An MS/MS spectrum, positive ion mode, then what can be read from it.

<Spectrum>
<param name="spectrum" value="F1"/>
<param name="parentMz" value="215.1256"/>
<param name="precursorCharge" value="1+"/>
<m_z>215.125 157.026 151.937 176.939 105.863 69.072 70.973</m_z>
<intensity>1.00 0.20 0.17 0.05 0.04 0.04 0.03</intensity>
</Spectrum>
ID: Reads as inorganic or metal-containing ion. This scan alone may not settle the call. Estimated probability 0.78. It comes off at 2.0 min.

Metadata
Species: Homo sapiens
Acquired on: Q Exactive
Study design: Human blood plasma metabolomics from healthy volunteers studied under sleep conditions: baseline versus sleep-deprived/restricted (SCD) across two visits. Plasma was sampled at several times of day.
Method: C18 positive mode Q Exactive
Clinical group: sleep deprivation
Extract: methanol-water (4:1)
Sampling clock time: 23:15
Material: blood plasma
Time: Visit1
Title: ONR Primary - Human-Plasma
Keywords: GNPS, metabolomics, sleep, humans
